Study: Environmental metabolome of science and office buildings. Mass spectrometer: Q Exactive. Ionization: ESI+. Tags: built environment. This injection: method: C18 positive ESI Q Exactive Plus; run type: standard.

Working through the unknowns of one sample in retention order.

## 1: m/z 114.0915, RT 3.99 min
59.0498 ... 2 (C3H7O+) | 67.0548 ... 1 (C5H7+) | 68.0500 ... 5 (C4H6N+) | 69.0340 ... 4 (C4H5O+) | 69.0704 ... 10 (C5H9+) | 70.0293 ... 6 (C3H4NO+) |
70.0657 ... 2 (C4H8N+) | 72.0449 ... 1 (C3H6NO+) | 72.0813 ... 1 (C4H10N+) | 72.9376 ... 14 | 79.0547 ... 8 (C6H7+) | 86.0604 ... 2 (C4H8NO+) |
86.0967 ... 1 (C5H12N+) | 87.0444 ... 3 | 90.9480 ... 9 | 96.0083 ... 4 | 96.0447 ... 1 | 96.0810 ... 6 (C6H10N+) |
97.0287 ... 1 | 97.0651 ... 3 (C6H9O+) | 108.9584 ... 1 | 114.0914 ... 100 (C6H12NO+ precursor)
Annotation: Ion formula C6H12NO+; adduct and structure open. A better scan would help confirm this.

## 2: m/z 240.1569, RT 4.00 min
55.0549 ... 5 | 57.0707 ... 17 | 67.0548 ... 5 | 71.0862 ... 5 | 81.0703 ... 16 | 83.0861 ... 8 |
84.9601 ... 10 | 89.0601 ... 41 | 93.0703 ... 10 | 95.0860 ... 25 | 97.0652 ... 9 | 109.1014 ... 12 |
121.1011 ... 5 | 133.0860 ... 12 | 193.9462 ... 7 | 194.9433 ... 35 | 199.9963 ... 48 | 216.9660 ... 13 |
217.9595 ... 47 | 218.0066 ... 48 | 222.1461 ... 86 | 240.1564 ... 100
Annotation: Precursor loses H2O to 222.1461. Small ions: 133.0860 C6H13O3+, 89.0601 C4H9O2+, 83.0861 C6H11+, 71.0862 C5H11+, 55.0549 C4H7+.

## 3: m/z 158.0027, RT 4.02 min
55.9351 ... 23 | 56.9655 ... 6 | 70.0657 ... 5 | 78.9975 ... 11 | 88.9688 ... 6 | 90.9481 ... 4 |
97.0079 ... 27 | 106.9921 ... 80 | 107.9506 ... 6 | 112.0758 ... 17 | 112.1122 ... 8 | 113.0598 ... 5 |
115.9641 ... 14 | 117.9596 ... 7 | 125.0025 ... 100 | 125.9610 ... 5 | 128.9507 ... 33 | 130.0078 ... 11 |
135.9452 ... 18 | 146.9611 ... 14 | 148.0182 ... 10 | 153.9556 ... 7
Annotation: Precursor loses CO to 130.0078.

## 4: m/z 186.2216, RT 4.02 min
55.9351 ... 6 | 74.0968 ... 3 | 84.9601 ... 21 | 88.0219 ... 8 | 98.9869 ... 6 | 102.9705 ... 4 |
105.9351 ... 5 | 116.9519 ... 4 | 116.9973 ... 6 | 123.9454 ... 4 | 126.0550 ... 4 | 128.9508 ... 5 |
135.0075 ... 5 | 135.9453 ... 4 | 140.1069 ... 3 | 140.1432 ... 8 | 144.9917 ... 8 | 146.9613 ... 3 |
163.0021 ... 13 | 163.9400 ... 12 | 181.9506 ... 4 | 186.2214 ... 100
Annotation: Best ion formula, uncertain: C12H28N+.

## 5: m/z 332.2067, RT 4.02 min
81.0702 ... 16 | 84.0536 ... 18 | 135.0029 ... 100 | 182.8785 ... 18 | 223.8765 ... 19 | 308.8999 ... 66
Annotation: Best ion formula, uncertain: C16H30NO6+. A better scan would help confirm this.

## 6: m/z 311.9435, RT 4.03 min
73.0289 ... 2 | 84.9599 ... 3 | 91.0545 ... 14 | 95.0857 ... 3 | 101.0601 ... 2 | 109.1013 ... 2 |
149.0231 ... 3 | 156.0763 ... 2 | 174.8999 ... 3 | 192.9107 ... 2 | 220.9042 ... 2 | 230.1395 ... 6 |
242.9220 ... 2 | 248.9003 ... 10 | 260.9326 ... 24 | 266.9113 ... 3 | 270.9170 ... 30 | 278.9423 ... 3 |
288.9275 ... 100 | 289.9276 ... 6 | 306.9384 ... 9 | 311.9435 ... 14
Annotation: Reads as inorganic or metal-containing ion.

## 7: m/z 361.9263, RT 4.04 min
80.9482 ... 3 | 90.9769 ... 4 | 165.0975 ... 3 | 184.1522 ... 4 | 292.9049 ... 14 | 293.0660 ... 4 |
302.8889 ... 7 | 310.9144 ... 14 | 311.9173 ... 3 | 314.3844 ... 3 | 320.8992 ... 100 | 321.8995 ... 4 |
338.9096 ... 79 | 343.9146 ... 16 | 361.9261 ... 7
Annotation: Reads as inorganic or metal-containing ion.

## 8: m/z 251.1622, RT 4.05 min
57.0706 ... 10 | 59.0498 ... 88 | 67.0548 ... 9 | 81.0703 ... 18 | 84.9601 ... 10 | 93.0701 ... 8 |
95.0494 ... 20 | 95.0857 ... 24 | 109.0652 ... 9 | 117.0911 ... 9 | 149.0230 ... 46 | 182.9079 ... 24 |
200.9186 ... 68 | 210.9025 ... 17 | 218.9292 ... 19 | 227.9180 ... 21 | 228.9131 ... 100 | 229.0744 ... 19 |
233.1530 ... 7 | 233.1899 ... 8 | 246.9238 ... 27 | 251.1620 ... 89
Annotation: Small ions: 117.0911 C6H13O2+, 95.0857 C7H11+, 81.0703 C6H9+, 67.0548 C5H7+, 59.0498 C3H7O+, 57.0706 C4H9+.
